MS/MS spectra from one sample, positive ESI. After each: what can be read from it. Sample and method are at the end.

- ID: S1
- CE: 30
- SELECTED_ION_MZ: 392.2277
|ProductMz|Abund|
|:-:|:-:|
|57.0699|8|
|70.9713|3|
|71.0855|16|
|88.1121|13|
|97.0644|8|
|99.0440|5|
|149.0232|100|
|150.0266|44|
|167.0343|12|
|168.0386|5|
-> Tentative composition C18H34NO8+. The call may need more than this one scan. The spectrum may be mixed. Eluted at 901 s.

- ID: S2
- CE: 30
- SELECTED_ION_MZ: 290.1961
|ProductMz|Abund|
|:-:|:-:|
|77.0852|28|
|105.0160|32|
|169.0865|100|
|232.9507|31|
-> Tentative composition C14H28NO5+. A better scan would help confirm this. Much of the strong signal is not assigned to this ion. The spectrum may be mixed. Eluted at 901 s.

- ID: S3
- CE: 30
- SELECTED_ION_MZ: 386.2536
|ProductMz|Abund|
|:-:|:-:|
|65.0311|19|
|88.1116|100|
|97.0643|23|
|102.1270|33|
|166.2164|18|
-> Main product ions: 102.1270 C6H16N+, 97.0643 C6H9O+, 88.1116 C5H14N+. Tentative composition C20H36NO6+. The spectrum may be mixed. Eluted at 901 s.

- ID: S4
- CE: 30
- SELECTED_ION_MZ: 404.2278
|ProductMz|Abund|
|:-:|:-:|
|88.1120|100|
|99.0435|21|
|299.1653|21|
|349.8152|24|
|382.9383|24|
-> By mass alone: 99.0435 C5H7O2+, 88.1120 C5H14N+. The spectrum may be mixed. Eluted at 901 s.

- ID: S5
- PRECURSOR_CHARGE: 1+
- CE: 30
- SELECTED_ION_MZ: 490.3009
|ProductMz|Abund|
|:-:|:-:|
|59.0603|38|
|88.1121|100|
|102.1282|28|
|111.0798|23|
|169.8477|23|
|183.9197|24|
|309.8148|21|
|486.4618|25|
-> By mass alone: 88.1121 C5H14N+, 59.0603 C2H7N2+. The spectrum may be mixed. Eluted at 901 s.

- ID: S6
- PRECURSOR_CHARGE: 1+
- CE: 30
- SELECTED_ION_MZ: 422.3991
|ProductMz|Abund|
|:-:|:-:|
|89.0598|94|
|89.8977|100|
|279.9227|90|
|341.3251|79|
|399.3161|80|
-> Composition C27H52NO2+; not identified further. A better scan would help confirm this. Much of the strong signal is not assigned to this ion. The spectrum may be mixed. Eluted at 902 s.

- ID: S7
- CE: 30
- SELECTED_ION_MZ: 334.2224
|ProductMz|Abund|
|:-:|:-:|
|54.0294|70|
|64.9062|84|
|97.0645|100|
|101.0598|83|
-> Tentative composition C16H32NO6+. A better scan would help confirm this. The spectrum may be mixed. Eluted at 902 s.

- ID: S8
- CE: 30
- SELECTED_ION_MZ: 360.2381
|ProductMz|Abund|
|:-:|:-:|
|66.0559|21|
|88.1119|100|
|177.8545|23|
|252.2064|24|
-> Tentative composition C18H34NO6+. Another ion of the same compound would help confirm this. Eluted at 902 s.

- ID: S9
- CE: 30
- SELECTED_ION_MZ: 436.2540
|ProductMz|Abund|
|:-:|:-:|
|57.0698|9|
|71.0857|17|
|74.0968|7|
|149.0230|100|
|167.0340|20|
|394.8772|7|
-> By mass alone: 71.0857 C5H11+, 57.0698 C4H9+. The spectrum may be mixed. Eluted at 902 s.

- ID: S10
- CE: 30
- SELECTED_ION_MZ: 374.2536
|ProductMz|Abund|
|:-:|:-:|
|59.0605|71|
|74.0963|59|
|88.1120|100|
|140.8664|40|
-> Tentative composition C19H36NO6+. A better scan would help confirm this. The spectrum may be mixed. Eluted at 903 s.

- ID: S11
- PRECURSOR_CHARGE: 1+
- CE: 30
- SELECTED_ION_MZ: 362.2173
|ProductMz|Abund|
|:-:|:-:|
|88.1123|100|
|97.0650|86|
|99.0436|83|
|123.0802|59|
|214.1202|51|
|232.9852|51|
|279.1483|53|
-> Tentative composition C17H32NO7+. A better scan would help confirm this. Eluted at 904 s.

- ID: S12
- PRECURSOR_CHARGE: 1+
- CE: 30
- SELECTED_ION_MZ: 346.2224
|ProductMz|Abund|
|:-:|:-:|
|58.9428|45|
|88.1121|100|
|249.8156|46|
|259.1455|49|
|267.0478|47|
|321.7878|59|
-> Tentative composition C17H32NO6+. A better scan would help confirm this. Much of the strong signal is not assigned to this ion. Eluted at 904 s.

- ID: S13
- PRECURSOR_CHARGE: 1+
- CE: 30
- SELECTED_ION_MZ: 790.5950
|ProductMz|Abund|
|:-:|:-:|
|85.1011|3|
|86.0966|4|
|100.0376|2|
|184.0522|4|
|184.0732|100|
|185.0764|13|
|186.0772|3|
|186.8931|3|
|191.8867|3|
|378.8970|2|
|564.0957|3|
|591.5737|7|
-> Tentative composition C43H85NO9P+. Another ion of the same compound would help confirm this. Eluted at 904 s.

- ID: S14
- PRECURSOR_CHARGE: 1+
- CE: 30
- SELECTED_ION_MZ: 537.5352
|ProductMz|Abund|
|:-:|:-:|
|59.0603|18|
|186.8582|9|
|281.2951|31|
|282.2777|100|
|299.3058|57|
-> Main product ions: 299.3058 C18H39N2O+, 282.2777 C18H36NO+, 281.2951 C18H37N2+. [M+H]+ of C34H68N2O2; a weak lead is N-[2-(hexadecanoylamino)ethyl]hexadecanamide, CCCCCCCCCCCCCCCC(=O)NCCNC(=O)CCCCCCCCCCCCCCC or something close to it. Class: Fatty Acyls. The spectrum may be mixed. Eluted at 904 s.
Ranked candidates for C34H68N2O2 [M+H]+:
0.69 N-[2-(hexadecanoylamino)ethyl]hexadecanamide, CCCCCCCCCCCCCCCC(=O)NCCNC(=O)CCCCCCCCCCCCCCC
0.31 other

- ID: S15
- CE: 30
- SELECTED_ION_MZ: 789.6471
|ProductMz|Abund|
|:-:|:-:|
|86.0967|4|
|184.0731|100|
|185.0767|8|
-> Tentative composition C44H90N2O7P+. The spectrum may be mixed. Eluted at 904 s.

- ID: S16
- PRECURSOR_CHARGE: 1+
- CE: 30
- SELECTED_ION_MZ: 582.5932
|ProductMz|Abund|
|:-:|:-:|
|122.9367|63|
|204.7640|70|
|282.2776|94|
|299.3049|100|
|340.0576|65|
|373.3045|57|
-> Tentative composition C36H76N3O2+. A better scan would help confirm this. Much of the strong signal is not assigned to this ion. The spectrum may be mixed. Eluted at 904 s.

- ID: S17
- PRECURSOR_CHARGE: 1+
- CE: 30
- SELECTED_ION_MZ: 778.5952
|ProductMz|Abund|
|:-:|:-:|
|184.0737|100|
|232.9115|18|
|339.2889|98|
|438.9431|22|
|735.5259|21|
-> Fragment formulas: 339.2889 C21H39O3+, 184.0737 C5H15NO4P+. Tentative composition C42H85NO9P+. Class: Glycerophospholipids. Eluted at 904 s.

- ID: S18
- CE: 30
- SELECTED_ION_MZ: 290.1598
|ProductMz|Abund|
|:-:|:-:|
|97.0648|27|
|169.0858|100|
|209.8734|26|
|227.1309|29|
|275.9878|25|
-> Main product ions: 169.0858 C9H13O3+, 97.0648 C6H9O+. Tentative composition C13H24NO6+. Eluted at 904 s.

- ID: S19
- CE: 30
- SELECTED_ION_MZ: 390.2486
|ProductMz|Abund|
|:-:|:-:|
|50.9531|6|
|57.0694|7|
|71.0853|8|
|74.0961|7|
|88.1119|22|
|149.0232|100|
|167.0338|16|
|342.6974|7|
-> By mass alone: 88.1119 C5H14N+, 74.0961 C4H12N+, 71.0853 C5H11+. Eluted at 905 s.

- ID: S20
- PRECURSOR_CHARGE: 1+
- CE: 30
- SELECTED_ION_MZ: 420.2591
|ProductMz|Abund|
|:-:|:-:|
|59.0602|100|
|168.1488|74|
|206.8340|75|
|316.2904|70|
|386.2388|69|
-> Tentative composition C20H38NO8+. A better scan would help confirm this. Much of the strong signal is not assigned to this ion. Eluted at 905 s.

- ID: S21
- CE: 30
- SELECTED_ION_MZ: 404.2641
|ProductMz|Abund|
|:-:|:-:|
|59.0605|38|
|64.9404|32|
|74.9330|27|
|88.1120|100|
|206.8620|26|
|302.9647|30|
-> Tentative composition C20H38NO7+. Another ion of the same compound would help confirm this. Much of the strong signal is not assigned to this ion. Eluted at 905 s.

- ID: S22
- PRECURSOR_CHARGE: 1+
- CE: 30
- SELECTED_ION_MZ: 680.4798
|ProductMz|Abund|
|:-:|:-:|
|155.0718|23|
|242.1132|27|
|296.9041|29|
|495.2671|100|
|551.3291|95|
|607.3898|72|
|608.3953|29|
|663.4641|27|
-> Tentative composition C42H67NO4P+. A better scan would help confirm this. Eluted at 905 s.

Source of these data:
Sample origin: Caenorhabditis elegans
MS platform: Thermo Orbitrap ID-X Tribrid
Time: day 1 adult
Genotype: osm-8(dr170) mutant
Medium: NGM plates with OP50, 51 mM NaCl
Material: whole worms (day 1 adults)
Method: positive mode lipidomics, C18
Sample metadata: sample source: C.Elegans tissue
Study: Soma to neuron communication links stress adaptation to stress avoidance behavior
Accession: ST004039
